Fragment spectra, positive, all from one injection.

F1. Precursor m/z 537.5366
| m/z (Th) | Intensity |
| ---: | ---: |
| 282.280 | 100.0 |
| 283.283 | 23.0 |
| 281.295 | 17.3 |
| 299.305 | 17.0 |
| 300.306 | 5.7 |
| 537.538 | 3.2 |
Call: Fragments: 299.305 C18H39N2O+, 282.280 C18H36NO+, 281.295 C18H37N2+. Tentatively N-[2-(hexadecanoylamino)ethyl]hexadecanamide, CCCCCCCCCCCCCCCC(=O)NCCNC(=O)CCCCCCCCCCCCCCC or a related isomer (C34H68N2O2, [M+H]+). Class: Fatty Acyls. (p = 0.68). Observed at 11.9 min.
Possible structures for C34H68N2O2 [M+H]+ (probability): N-[2-(hexadecanoylamino)ethyl]hexadecanamide, CCCCCCCCCCCCCCCC(=O)NCCNC(=O)CCCCCCCCCCCCCCC, p=0.68; other, p=0.32

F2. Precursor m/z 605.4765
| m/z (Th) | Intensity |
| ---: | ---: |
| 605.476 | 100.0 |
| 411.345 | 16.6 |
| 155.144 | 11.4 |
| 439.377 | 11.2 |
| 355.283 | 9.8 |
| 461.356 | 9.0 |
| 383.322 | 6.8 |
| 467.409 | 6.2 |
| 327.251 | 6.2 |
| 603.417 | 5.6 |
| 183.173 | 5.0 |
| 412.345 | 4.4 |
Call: Likely formula C35H66O6 ([M+Na]+, ion C35H66NaO6+). Class: Glycerolipids. This scan alone may not settle the call. (p = 0.90). Observed at 12.2 min.

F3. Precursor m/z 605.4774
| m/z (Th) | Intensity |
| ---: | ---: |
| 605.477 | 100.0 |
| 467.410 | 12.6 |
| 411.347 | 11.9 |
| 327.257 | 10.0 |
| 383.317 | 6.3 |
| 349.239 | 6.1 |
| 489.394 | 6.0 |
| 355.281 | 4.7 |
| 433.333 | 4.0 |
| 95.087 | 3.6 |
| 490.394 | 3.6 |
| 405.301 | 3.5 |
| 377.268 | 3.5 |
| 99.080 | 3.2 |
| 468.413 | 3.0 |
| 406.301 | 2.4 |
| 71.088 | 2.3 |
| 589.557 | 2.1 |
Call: Ion formula C35H66NaO6+; adduct and structure open. This scan alone may not settle the call. Observed at 12.3 min.

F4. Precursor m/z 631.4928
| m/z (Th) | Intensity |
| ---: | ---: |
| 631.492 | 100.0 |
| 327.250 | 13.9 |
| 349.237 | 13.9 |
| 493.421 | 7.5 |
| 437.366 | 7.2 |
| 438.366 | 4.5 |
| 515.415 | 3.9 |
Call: Tentative composition C37H68NaO6+. Observed at 12.3 min.

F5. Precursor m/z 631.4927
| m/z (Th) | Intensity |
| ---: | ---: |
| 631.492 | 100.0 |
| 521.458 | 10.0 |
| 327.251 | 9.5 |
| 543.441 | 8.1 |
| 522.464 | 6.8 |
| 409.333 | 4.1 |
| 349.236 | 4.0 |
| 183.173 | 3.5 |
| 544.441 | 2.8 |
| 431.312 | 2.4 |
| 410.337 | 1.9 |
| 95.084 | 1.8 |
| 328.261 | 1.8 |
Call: Ion formula C37H68NaO6+; adduct and structure open. Class: Glycerolipids. (p = 1.00). Observed at 12.4 min.

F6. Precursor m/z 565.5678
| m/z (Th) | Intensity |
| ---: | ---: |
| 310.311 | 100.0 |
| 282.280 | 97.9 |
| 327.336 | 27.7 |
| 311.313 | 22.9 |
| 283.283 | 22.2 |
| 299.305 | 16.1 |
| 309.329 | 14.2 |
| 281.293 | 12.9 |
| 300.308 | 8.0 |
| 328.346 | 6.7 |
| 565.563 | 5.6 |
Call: Tentatively N-[2-(hexadecanoylamino)ethyl]octadecanamide, CCCCCCCCCCCCCCCCCC(=O)NCCNC(=O)CCCCCCCCCCCCCCC or a related isomer (C36H72N2O2, [M+H]+). Class: Fatty Acyls. (p = 0.56). Observed at 13.1 min.
Possible structures for C36H72N2O2 [M+H]+ (probability): N-[2-(hexadecanoylamino)ethyl]octadecanamide, CCCCCCCCCCCCCCCCCC(=O)NCCNC(=O)CCCCCCCCCCCCCCC, p=0.56; other, p=0.44

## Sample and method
Source given for the study: food metagenome
Instrument: maXis
Method: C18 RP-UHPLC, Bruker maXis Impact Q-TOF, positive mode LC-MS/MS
Extract: ethanol
Material: food and beverage
Dataset: Global Foodomics dataset 3500
